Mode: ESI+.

{"spectrum_id": 1, "precursor_mz": 415.3214, "data": [[85.028, 95, "C4H5O2+"], [95.084, 38, "C7H11+"], [105.069, 23, "C8H9+"], [107.084, 23], [109.101, 45, "C8H13+"], [119.085, 39, "C9H11+"], [121.100, 22], [135.115, 21], [145.102, 72, "C11H13+"], [147.115, 61, "C11H15+"], [159.117, 85, "C12H15+"], [161.132, 49, "C12H17+"], [171.114, 26], [173.132, 27, "C13H17+"], [187.147, 28, "C14H19+"], [199.147, 35, "C15H19+"], [213.161, 41], [241.197, 30], [253.192, 23], [255.211, 32, "C19H27+"], [289.215, 44, "C19H29O2+"], [303.229, 22], [381.314, 29], [397.311, 100], [398.313, 35], [413.265, 60], [413.301, 24], [415.321, 55, "C27H43O3+ (precursor)"]]}
Assignment: The ion is C27H43O3+. Observed at 342 s.

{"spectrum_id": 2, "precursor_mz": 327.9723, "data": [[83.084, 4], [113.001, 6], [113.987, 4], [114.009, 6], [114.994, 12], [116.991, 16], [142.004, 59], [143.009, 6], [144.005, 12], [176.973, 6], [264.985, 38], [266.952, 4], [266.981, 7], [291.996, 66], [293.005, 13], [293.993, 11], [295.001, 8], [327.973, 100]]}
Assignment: Ion C9H6Cl2F6NO+, likely [M+H]+ of C9H5Cl2F6NO; structure open. Observed at 381 s.

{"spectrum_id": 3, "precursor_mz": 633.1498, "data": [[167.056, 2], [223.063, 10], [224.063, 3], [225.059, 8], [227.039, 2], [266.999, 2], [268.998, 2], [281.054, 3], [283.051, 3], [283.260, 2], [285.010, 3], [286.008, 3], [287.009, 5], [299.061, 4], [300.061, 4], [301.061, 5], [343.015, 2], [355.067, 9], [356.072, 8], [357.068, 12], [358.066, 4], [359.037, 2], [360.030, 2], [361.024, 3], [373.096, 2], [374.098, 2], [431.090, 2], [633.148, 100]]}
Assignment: Small ions: 167.056 C6H7N4O2+. Observed at 538 s.

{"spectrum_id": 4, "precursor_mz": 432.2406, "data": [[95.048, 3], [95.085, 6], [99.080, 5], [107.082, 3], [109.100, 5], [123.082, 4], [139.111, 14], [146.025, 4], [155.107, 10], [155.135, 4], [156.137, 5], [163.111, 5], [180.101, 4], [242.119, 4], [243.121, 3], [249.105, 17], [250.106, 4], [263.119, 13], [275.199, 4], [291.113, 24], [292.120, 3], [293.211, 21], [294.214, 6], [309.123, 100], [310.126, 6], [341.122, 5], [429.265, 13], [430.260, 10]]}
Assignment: Small ions: 99.080 C6H11O+, 95.085 C7H11+. Observed at 266 s.

{"spectrum_id": 5, "precursor_mz": 324.2896, "data": [[252.267, 12, "C17H34N+"], [264.268, 100, "C18H34N+"], [265.271, 22]]}
Assignment: Probably Cer 20:1;O2, C20H39NO3, as [M+H-H2O]+. Observed at 420 s.

{"spectrum_id": 6, "precursor_mz": 423.2884, "data": [[183.175, 5], [240.233, 100, "C15H30NO+"], [241.237, 18], [245.157, 3], [353.244, 6], [355.265, 7], [371.257, 14]]}
Assignment: [M+H]+ of C20H42N2O5S; probably CCCCCCCCCCCC(=O)NCCC[N+](C)(C)CC(O)CS(=O)(=O)[O-] or a near isomer. Class: Fatty Acyls. Observed at 308 s.
Structure candidates for C20H42N2O5S [M+H]+, most likely first: 75% CCCCCCCCCCCC(=O)NCCC[N+](C)(C)CC(O)CS(=O)(=O)[O-]; 25% not listed

{"spectrum_id": 7, "precursor_mz": 342.2996, "data": [[81.070, 4], [252.269, 16], [264.269, 100, "C18H34N+"], [265.271, 24], [282.278, 7, "C18H36NO+"], [283.283, 3]]}
Assignment: Probably Cer 20:1;O2, C20H39NO3, as [M+H]+. Observed at 423 s.

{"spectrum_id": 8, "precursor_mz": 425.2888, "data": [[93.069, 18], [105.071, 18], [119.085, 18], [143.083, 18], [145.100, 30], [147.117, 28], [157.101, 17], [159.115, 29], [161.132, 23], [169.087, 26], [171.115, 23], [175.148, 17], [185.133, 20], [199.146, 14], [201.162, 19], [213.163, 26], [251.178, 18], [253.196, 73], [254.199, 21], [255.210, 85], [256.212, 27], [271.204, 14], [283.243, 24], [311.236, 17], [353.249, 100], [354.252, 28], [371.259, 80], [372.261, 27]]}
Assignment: The ion is C24H41O6+. This scan alone may not settle the call. Observed at 269 s.

{"spectrum_id": 9, "precursor_mz": 556.3639, "data": [[107.085, 10, "C8H11+"], [120.080, 55, "C8H10N+"], [142.940, 12], [147.117, 8, "C11H15+"], [159.118, 9], [165.091, 9, "C10H13O2+"], [166.086, 100, "C9H12NO2+"], [167.087, 22], [187.150, 9], [209.135, 12], [211.150, 10], [213.163, 17, "C16H21+"], [215.179, 10, "C16H23+"], [225.164, 18, "C17H21+"], [227.144, 15], [227.180, 13, "C17H23+"], [229.157, 16, "C16H21O+"], [237.160, 10], [248.130, 16], [295.207, 13], [309.260, 10], [319.240, 48, "C24H31+"], [320.250, 8], [337.253, 84], [338.252, 20, "C16H36NO6+"], [475.340, 10, "C29H47O5+"], [502.334, 64], [503.334, 24, "C30H47O6+"]]}
Assignment: Tentatively Phe-CA, CC(CCC(=O)NC(Cc1ccccc1)C(=O)O)C1CCC2C3C(O)CC4CC(O)CCC4(C)C3CC(O)C12C (C33H49NO6, [M+H]+). Observed at 299 s.
Structure candidates for C33H49NO6 [M+H]+, most likely first: 55% Phe-CA, CC(CCC(=O)NC(Cc1ccccc1)C(=O)O)C1CCC2C3C(O)CC4CC(O)CCC4(C)C3CC(O)C12C; 45% not listed

{"spectrum_id": 10, "precursor_mz": 431.3155, "data": [[81.070, 10, "C6H9+"], [85.028, 100, "C4H5O2+"], [95.085, 19, "C7H11+"], [109.100, 23], [121.101, 11, "C9H13+"], [131.086, 8, "C10H11+"], [135.116, 12, "C10H15+"], [139.114, 10], [144.101, 22], [145.102, 10], [147.113, 9], [151.111, 8, "C10H15O+"], [153.126, 13], [159.113, 11], [205.195, 40, "C15H25+"], [215.178, 8], [223.204, 23], [233.190, 10, "C16H25O+"], [251.201, 16], [253.197, 11], [269.208, 24], [287.221, 54, "C16H31O4+"], [288.227, 12], [325.236, 33, "C19H33O4+"], [353.234, 14], [395.293, 11, "C27H39O2+"], [429.263, 26], [431.316, 60, "C27H43O4+ (precursor)"]]}
Assignment: Best ion formula, uncertain: C27H43O4+. Observed at 306 s.

{"spectrum_id": 11, "precursor_mz": 482.2284, "data": [[152.070, 6, "C8H10NO2+"], [166.087, 4], [180.100, 8], [271.147, 6, "C21H19+"], [272.149, 3], [299.140, 13, "C20H17N3+•"], [313.156, 4], [329.146, 5], [330.156, 10, "C18H22N2O4+•"], [331.167, 28, "C21H21N3O+•"], [332.173, 6], [341.146, 3], [351.229, 10], [353.248, 4], [358.151, 52, "C19H22N2O5+•"], [359.160, 100, "C19H23N2O5+"], [360.162, 12], [361.161, 3], [369.244, 5], [480.366, 7], [482.226, 4, "C26H32N3O6+ (precursor)"]]}
Assignment: Ion C26H32N3O6+, likely [M+H]+ of C26H31N3O6; structure open. Class: Tetrapyrroles and derivatives. Observed at 266 s.

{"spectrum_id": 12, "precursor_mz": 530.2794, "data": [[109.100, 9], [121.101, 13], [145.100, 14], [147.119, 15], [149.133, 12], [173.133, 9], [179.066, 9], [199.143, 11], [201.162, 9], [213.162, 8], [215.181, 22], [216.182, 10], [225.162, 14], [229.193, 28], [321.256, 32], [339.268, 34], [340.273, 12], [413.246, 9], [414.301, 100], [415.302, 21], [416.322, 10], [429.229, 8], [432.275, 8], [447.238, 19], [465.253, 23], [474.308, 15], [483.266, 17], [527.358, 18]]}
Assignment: Best ion formula, uncertain: C26H44NO8S+. This scan alone may not settle the call. Observed at 287 s.

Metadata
Organism: Acinonyx jubatus
Instrument: maXis
This injection: material: feces; treatment: beef-only diet; method: C18 UHPLC, maXis Q-TOF, positive mode; extract: 50% methanol
Title: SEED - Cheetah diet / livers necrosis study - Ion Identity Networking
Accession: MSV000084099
